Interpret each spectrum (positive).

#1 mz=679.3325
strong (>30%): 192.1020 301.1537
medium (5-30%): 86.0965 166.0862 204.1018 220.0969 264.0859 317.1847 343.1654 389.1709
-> Small ions: 86.0965 C5H12N+. Eluted at 3.7 min.

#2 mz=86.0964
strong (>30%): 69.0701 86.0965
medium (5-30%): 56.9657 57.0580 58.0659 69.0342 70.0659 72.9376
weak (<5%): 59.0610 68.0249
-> Likely formula C5H11N ([M+H]+, ion C5H12N+). Estimated probability 0.76. Eluted at 3.6 min.
Peak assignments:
  86.0965 precursor
  70.0659 C4H8N+ (loss of CH4)
  69.0701 C5H9+ (loss of NH3)
  58.0659 C3H8N+ (loss of C2H4)

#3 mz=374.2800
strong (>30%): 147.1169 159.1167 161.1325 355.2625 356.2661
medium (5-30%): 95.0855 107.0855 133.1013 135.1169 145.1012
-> Small ions: 161.1325 C12H17+, 159.1167 C12H15+, 147.1169 C11H15+, 145.1012 C11H13+, 135.1169 C10H15+, 133.1013 C10H13+, 107.0855 C8H11+, 95.0855 C7H11+. Eluted at 3.7 min.

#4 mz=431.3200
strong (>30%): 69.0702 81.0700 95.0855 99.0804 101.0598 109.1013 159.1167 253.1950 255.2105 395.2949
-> Small ions: 159.1167 C12H15+, 109.1013 C8H13+, 95.0855 C7H11+, 81.0700 C6H9+, 69.0702 C5H9+. Eluted at 3.6 min.

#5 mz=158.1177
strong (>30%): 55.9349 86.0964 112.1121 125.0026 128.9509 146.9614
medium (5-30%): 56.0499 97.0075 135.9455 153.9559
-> Likely formula C8H15NO2 ([M+H]+, ion C8H16NO2+). Much of the strong signal is not assigned to this ion. Eluted at 3.6 min.

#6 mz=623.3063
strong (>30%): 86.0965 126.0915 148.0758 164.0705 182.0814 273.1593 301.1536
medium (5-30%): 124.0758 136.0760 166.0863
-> Ion formula probably C33H43N4O8+. This spectrum alone may not be enough to confirm it. Estimated probability 0.58. Eluted at 3.5 min.
Peak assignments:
  301.1536 C17H21N2O3+
  273.1593 C16H21N2O2+
  182.0814 C9H12NO3+
  166.0863 C9H12NO2+
  164.0705 C9H10NO2+
  148.0758 C9H10NO+
  136.0760 C8H10NO+
  126.0915 C7H12NO+
  124.0758 C7H10NO+
  86.0965 C5H12N+

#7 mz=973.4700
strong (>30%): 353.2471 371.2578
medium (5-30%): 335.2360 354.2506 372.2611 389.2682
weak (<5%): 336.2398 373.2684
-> Ion formula probably C48H77O16S2+. This ion alone may not settle the call. Estimated probability 0.89. Eluted at 3.7 min.
Peak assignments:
  389.2682 C24H37O4+
  371.2578 C24H35O3+
  353.2471 C24H33O2+
  335.2360 C24H31O+

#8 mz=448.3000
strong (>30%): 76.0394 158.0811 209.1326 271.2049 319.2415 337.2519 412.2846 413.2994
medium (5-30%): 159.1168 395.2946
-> Small ions: 159.1168 C12H15+, 76.0394 C2H6NO2+. Eluted at 3.5 min.

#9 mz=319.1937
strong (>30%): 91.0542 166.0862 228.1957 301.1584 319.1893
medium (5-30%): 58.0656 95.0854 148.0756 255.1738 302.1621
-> Small ions: 95.0854 C7H11+, 91.0542 C7H7+, 58.0656 C3H8N+. Often a marker: 91.0542 (benzyl or tropylium); isomers are possible. Eluted at 3.6 min.

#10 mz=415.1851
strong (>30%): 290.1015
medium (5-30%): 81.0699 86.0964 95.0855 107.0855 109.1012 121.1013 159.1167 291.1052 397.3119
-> Ranked ion formulas (unconfirmed): C22H27N2O6+, score 0.10. Small ions: 159.1167 C12H15+, 121.1013 C9H13+, 109.1012 C8H13+, 107.0855 C8H11+, 95.0855 C7H11+, 86.0964 C5H12N+, 81.0699 C6H9+. Eluted at 3.7 min.

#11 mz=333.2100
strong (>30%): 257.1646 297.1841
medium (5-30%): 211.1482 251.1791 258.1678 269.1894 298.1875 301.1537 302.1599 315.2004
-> Losses from the precursor: H2O to 315.2004. Eluted at 3.4 min.

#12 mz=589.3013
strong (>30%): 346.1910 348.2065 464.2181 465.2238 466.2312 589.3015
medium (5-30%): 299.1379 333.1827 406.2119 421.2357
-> Likely formula C33H40N4O6 ([M+H]+, ion C33H41N4O6+). Class: Tetrapyrroles and derivatives. Estimated probability 0.86. Eluted at 3.8 min.
Possible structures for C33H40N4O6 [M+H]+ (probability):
  CC=C1C(=CC2=NC(=Cc3[nH]c(CC4NC(=O)C(CC)=C4C)c(C)c3CCC(=O)O)C(CCC(=O)O)=C2C)NC(=O)C1C (in silico): 13%
  something else: 87%
Peak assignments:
  589.3015 precursor
  466.2312 C26H32N3O5+ (loss of C7H9NO)
  465.2238 C26H31N3O5+•
  464.2181 C26H30N3O5+ (loss of C7H11NO)
  406.2119 C24H28N3O3+ (loss of C9H13NO3)
  348.2065 C22H26N3O+
  346.1910 C22H24N3O+
  299.1379 C17H19N2O3+

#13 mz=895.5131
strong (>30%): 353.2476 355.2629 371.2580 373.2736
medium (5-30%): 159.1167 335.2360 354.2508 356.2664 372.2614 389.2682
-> Small ions: 159.1167 C12H15+. Eluted at 3.7 min.

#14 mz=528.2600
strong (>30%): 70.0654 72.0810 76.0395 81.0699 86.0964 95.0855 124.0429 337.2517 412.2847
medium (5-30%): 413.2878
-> Ranked ion formulas (unconfirmed): C26H42NO8S+, score 0.19. Small ions: 95.0855 C7H11+, 86.0964 C5H12N+, 81.0699 C6H9+, 76.0395 C2H6NO2+, 72.0810 C4H10N+, 70.0654 C4H8N+. Often a marker: 86.0964 (leucine or isoleucine immonium), 70.0654 (proline immonium); isomers are possible. Eluted at 3.5 min.

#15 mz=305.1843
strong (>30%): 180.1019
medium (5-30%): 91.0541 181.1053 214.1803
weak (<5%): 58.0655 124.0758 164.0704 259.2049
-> Ranked ion formulas (unconfirmed): C17H25N2O3+, score 0.22. Small ions: 91.0541 C7H7+. Eluted at 3.4 min.

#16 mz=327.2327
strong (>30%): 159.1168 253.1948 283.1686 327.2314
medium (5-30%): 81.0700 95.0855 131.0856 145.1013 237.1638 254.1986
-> Small ions: 159.1168 C12H15+, 145.1013 C11H13+, 131.0856 C10H11+, 95.0855 C7H11+, 81.0700 C6H9+. Eluted at 3.5 min.

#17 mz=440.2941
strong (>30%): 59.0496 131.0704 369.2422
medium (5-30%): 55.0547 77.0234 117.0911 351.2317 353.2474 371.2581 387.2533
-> Ranked ion formulas (unconfirmed): C23H42N3O3S+, score 0.18; C24H43NO4P+, score 0.14. Small ions: 77.0234 C2H5O3+, 59.0496 C3H7O+, 55.0547 C4H7+. Eluted at 3.6 min.

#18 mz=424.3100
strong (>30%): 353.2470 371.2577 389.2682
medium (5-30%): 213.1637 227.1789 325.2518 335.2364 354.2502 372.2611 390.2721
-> No confident match or formula. Eluted at 3.7 min.

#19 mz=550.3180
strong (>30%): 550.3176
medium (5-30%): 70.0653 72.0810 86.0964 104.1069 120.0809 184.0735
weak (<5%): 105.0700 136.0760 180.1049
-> Small ions: 120.0809 C8H10N+, 105.0700 C8H9+, 104.1069 C5H14NO+, 86.0964 C5H12N+, 72.0810 C4H10N+, 70.0653 C4H8N+. Often a marker: 120.0809 (phenylalanine immonium), 104.1069 (choline), 70.0653 (proline immonium); isomers are possible. Eluted at 3.5 min.

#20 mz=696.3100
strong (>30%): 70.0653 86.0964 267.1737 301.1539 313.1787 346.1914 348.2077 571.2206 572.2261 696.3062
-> Likely formula C35H45N5O8S ([M+H]+, ion C35H46N5O8S+). Class: Tetrapyrroles and derivatives. Estimated probability 0.77. Eluted at 3.5 min.
Peak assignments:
  696.3062 precursor
  572.2261 C33H34NO8+ (loss of C2H12N4S)
  571.2206 C28H35N4O7S+ (loss of C7H11NO)
  86.0964 C5H12N+
  70.0653 C4H8N+

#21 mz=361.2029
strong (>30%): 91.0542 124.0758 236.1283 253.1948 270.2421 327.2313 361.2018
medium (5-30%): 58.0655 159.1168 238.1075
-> Ion formula probably C21H29O5+. Estimated probability 0.80. Eluted at 3.5 min.
Peak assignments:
  361.2018 precursor
  253.1948 C19H25+ (loss of C2H4O5)
  159.1168 C12H15+
  91.0542 C7H7+

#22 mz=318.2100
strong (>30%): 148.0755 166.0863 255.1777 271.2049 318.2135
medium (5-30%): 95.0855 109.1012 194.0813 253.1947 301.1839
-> Losses from the precursor: NH3 to 301.1839. Small ions: 109.1012 C8H13+, 95.0855 C7H11+. Eluted at 3.5 min.

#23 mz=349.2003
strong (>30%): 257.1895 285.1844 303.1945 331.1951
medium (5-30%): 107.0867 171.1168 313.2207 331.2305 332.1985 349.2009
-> Likely formula C20H28O5 ([M+H]+, ion C20H29O5+). Estimated probability 0.84. Eluted at 3.7 min.
Possible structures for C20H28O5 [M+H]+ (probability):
  Gibberellin A14, C=C1CC23CC1CCC2C1(C)CCC(O)C(C)(C(=O)O)C1C3C(=O)O: 37%
  something else: 63%
Peak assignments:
  349.2009 precursor
  303.1945 C19H27O3+ (loss of CH2O2)
  285.1844 C19H25O2+ (loss of CH2O2 + H2O)
  257.1895 C18H25O+ (loss of C2H4O4)
  171.1168 C13H15+ (loss of C7H14O5)

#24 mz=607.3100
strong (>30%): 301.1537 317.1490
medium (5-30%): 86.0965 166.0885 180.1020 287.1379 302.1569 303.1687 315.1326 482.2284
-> Likely formula C33H42N4O7 ([M+H]+, ion C33H43N4O7+). Estimated probability 0.72. Eluted at 3.4 min.
Peak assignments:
  482.2284 C26H32N3O6+ (loss of C7H11NO)
  317.1490 C17H21N2O4+
  315.1326 C17H19N2O4+
  303.1687 C17H23N2O3+
  301.1537 C17H21N2O3+
  287.1379 C16H19N2O3+
  180.1020 C10H14NO2+
  86.0965 C5H12N+

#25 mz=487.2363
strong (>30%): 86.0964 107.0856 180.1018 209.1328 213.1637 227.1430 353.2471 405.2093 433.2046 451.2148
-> Losses from the precursor: 2 H2O to 451.2148, 3 H2O to 433.2046. Small ions: 107.0856 C8H11+, 86.0964 C5H12N+. Often a marker: 86.0964 (leucine or isoleucine immonium); isomers are possible. Eluted at 3.5 min.

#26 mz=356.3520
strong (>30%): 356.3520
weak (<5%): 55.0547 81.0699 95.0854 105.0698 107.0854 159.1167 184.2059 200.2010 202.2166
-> Ion formula probably C22H46NO2+. Estimated probability 0.71. Eluted at 3.8 min.
Peak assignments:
  356.3520 precursor
  202.2166 C12H28NO+ (loss of C10H18O)
  200.2010 C12H26NO+ (loss of C10H20O)
  184.2059 C12H26N+ (loss of C10H20O2)
  107.0854 C8H11+
  105.0698 C8H9+
  95.0854 C7H11+
  81.0699 C6H9+
  55.0547 C4H7+

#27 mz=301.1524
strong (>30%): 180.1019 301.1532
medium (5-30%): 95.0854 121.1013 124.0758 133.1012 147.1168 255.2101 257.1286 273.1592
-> Ion formula probably C17H21N2O3+. This spectrum alone may not be enough to confirm it. Estimated probability 0.70. Eluted at 3.6 min.
Peak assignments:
  301.1532 precursor
  273.1592 C16H21N2O2+ (loss of CO)
  257.1286 C15H17N2O2+ (loss of C2H4O)
  180.1019 C10H14NO2+ (loss of C7H7NO)
  147.1168 C11H15+ (loss of C6H6N2O3)
  133.1012 C10H13+ (loss of C7H8N2O3)
  124.0758 C7H10NO+ (loss of C10H11NO2)
  121.1013 C9H13+ (loss of C8H8N2O3)
  95.0854 C7H11+

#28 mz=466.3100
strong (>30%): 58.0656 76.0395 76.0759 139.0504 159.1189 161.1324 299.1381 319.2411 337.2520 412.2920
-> Small ions: 161.1324 C12H17+, 76.0759 C3H10NO+, 76.0395 C2H6NO2+, 58.0656 C3H8N+. Eluted at 3.5 min.

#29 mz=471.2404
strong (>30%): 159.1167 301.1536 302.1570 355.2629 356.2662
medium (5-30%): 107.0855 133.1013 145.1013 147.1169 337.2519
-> Ion formula probably C24H39O7S+. Class: Steroids and steroid derivatives. Estimated probability 0.74. Eluted at 3.7 min.
Peak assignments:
  159.1167 C12H15+
  147.1169 C11H15+
  145.1013 C11H13+
  133.1013 C10H13+
  107.0855 C8H11+

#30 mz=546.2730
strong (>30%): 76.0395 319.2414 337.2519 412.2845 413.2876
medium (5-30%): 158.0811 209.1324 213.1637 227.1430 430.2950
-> [M+H]+ of C26H43NO9S; a weak lead is CC(CCC(=O)NCC(=O)O)C1CCC2C3C(O)CC4CC(OS(=O)(=O)O)CCC4(C)C3CC(O)C12C or something close to it. Estimated probability 0.52. Eluted at 3.5 min.
Possible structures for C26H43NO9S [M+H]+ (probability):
  CC(CCC(=O)NCC(=O)O)C1CCC2C3C(O)CC4CC(OS(=O)(=O)O)CCC4(C)C3CC(O)C12C: 20%
  CC(CCC(=O)NCC(=O)O)C1CCC2C3C(OS(=O)(=O)O)CC4CC(O)CCC4(C)C3CC(O)C12C: 6%
  something else: 74%
Peak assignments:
  412.2845 C23H40O6+•
  337.2519 C24H33O+
  319.2414 C24H31+
  227.1430 C16H19O+
  213.1637 C16H21+
  209.1324 C16H17+
  158.0811 C7H12NO3+
  76.0395 C2H6NO2+

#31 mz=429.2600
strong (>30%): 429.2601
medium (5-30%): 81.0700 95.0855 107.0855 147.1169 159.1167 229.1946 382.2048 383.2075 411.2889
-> Small ions: 159.1167 C12H15+, 147.1169 C11H15+, 107.0855 C8H11+, 95.0855 C7H11+, 81.0700 C6H9+. Eluted at 3.7 min.

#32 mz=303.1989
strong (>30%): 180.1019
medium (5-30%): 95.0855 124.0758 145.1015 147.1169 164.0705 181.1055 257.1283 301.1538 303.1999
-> Small ions: 95.0855 C7H11+. Eluted at 3.5 min.

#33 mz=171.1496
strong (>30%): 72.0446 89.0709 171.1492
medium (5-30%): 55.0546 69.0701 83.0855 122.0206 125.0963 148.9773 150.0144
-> Tentatively 3-Cyclohexyl-1,1-dimethylurea, CN(C)C(=O)NC1CCCCC1 (C9H18N2O, [M+H]+). Estimated probability 0.61. Eluted at 3.6 min.
Possible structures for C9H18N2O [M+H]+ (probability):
  3-Cyclohexyl-1,1-dimethylurea, CN(C)C(=O)NC1CCCCC1: 61%
  something else: 39%
Peak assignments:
  171.1492 precursor
  125.0963 C8H13O+ (loss of CH6N2)
  89.0709 C3H9N2O+ (loss of C6H10)
  83.0855 C6H11+ (loss of C3H8N2O)
  72.0446 C3H6NO+ (loss of C6H13N)
  69.0701 C5H9+ (loss of C4H10N2O)
  55.0546 C4H7+ (loss of C5H12N2O)

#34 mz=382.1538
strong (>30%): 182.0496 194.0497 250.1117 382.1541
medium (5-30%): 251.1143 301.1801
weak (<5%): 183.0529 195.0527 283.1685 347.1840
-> Likely CSc1nc(NCC=C(C)C)c2ncn(C3OC(CO)C(O)C3O)c2n1 (C16H23N5O4S, [M+H]+). Estimated probability 0.74. Eluted at 3.7 min.
Possible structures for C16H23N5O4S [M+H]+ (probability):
  CSc1nc(NCC=C(C)C)c2ncn(C3OC(CO)C(O)C3O)c2n1: 74%
  something else: 26%
Peak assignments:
  382.1541 precursor
  250.1117 C11H16N5S+ (piece *n1cnc2c(NCC=C(C)C)nc(SC)nc21)
  194.0497 C7H8N5S+ (loss of C9H16O4)
  182.0496 C6H8N5S+

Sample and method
Organism or sample type: Mus musculus
Instrument: Q Exactive
Sample: method: RPLC positive mode Q Exactive; material: feces; time: age 16 weeks; medium: high-fat diet; treatment: air (control); genotype: Ldlr knockout; health: healthy
Data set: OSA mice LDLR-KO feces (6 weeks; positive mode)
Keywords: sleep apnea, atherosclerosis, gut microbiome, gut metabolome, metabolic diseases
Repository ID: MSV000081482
